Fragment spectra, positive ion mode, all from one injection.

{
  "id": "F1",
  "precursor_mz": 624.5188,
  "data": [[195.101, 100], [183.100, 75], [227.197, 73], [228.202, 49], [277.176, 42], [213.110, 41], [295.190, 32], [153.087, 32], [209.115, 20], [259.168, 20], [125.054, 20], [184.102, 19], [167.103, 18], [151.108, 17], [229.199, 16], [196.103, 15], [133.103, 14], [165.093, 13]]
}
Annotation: Tentative composition C37H70NO6+. This scan alone may not settle the call. Much of the strong signal is not assigned to this ion. Elutes at 11.6 min.

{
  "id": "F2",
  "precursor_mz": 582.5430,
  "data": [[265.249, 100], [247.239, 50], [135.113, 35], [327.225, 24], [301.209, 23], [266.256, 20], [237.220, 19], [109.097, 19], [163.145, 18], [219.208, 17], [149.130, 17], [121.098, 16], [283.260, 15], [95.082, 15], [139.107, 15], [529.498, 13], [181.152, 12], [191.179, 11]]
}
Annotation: Composition C36H72NO4+; not identified further. Much of the strong signal is not assigned to this ion. Elutes at 11.7 min.

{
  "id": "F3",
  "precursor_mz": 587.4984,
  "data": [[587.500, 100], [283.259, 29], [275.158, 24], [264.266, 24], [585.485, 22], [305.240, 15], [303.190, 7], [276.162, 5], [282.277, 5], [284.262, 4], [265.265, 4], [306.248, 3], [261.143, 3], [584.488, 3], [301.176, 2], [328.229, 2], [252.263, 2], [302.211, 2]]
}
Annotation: Composition C36H68NaO4+; not identified further. This scan alone may not settle the call. Elutes at 11.7 min.

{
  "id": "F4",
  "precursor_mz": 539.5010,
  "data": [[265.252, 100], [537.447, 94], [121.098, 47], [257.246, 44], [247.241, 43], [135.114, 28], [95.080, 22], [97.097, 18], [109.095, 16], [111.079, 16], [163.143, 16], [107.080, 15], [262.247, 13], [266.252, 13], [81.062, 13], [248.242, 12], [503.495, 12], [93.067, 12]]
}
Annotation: Composition C34H67O4+; not identified further. Much of the strong signal is not assigned to this ion. Elutes at 11.7 min.

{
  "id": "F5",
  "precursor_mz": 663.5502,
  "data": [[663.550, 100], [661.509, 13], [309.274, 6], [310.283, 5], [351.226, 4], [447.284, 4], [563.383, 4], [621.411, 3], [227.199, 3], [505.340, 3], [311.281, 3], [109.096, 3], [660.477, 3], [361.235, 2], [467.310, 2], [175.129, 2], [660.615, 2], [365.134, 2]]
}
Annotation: Tentative composition C41H75O6+. This scan alone may not settle the call. Elutes at 11.7 min.

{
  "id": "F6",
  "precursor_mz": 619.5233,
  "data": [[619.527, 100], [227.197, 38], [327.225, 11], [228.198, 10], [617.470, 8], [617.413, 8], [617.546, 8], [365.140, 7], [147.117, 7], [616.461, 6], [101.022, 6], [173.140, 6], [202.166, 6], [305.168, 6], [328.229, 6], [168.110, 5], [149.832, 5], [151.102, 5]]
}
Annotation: Tentative composition C37H72NaO5+. Another ion of the same compound would help confirm this. Elutes at 11.7 min.

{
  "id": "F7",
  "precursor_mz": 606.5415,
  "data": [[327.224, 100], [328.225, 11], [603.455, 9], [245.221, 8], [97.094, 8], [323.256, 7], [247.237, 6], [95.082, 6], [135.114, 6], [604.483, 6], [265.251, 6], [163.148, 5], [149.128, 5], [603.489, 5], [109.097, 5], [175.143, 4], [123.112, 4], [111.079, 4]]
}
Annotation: Tentative composition C38H72NO4+. This scan alone may not settle the call. Much of the strong signal is not assigned to this ion. Elutes at 11.7 min.

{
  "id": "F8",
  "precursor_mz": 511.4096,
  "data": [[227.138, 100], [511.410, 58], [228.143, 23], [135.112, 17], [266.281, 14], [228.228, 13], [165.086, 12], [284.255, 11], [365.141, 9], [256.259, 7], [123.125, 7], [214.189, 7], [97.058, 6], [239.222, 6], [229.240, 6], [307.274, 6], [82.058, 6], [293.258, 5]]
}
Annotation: Tentative composition C29H55N2O5+. (p = 0.57). Elutes at 11.7 min.
Peak assignments: m/z 511.410 precursor; m/z 307.274 C19H35N2O+; m/z 293.258 C18H33N2O+; m/z 227.138 C11H19N2O3+; m/z 165.086 C5H13N2O4+; m/z 135.112 C5H15N2O2+

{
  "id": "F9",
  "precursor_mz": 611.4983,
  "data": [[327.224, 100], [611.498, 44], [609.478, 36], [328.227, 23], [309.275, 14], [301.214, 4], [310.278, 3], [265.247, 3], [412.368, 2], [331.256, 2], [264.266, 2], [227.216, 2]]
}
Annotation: Composition C38H68NaO4+; not identified further. Another ion of the same compound would help confirm this. Much of the strong signal is not assigned to this ion. Elutes at 11.7 min.

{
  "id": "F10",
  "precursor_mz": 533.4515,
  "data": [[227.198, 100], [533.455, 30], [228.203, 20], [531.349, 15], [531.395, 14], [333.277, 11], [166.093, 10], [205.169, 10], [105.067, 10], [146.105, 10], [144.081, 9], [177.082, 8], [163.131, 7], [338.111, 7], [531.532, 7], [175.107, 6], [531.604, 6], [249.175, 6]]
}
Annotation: Tentative composition C32H62NaO4+. Another ion of the same compound would help confirm this. Much of the strong signal is not assigned to this ion. Elutes at 11.8 min.

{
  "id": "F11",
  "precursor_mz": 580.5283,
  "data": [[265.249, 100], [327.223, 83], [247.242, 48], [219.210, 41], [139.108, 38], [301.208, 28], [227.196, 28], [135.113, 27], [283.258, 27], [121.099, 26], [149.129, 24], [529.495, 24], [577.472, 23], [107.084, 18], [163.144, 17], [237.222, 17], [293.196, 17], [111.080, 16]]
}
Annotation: Ion C36H70NO4+, likely [M+NH4]+ of C36H66O4; structure open. Much of the strong signal is not assigned to this ion. Elutes at 11.8 min.

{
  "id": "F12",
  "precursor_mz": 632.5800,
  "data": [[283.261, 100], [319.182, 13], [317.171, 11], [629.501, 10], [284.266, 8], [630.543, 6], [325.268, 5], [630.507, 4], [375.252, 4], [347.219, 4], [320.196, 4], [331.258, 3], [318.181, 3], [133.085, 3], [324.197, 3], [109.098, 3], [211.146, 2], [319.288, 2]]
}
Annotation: Tentatively CCCCCCCCCCCCCCCC(=O)OCCOCCOCCOCCOCCCCCCCCCCCCC or a related isomer (C37H74O6, [M+NH4]+). This scan alone may not settle the call. (p = 0.51). Elutes at 11.8 min.
Possible structures for C37H74O6 [M+NH4]+ (probability): CCCCCCCCCCCCCCCC(=O)OCCOCCOCCOCCOCCCCCCCCCCCCC, p=0.36; other, p=0.64
Peak assignments: m/z 283.261 C18H35O2+

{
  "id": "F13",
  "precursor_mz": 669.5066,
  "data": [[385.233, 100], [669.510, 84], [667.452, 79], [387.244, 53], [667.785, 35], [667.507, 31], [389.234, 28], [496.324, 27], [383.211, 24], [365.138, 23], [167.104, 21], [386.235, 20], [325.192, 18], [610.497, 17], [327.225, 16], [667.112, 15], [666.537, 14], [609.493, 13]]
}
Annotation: Tentative composition C42H69O6+. This scan alone may not settle the call. Much of the strong signal is not assigned to this ion. Elutes at 11.8 min.

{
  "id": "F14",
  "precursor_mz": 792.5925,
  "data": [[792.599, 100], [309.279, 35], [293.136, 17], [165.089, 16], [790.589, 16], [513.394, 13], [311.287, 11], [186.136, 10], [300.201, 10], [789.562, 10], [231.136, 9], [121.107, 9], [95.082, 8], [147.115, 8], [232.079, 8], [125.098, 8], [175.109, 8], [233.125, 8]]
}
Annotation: Unassigned. Elutes at 11.8 min.

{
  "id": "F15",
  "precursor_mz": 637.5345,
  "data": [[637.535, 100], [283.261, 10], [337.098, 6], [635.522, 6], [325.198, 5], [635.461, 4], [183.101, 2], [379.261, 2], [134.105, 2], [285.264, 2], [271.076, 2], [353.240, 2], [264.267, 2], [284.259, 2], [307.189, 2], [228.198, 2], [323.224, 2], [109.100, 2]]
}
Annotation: Tentative composition C39H73O6+. This scan alone may not settle the call. Elutes at 11.9 min.

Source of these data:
Source: Homo sapiens
Acquired on: maXis
Study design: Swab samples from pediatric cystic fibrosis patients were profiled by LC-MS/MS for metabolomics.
Method: maXis LC-MS/MS
Clinical group: pediatric cystic fibrosis
Study: Pediatric CF samples
Repository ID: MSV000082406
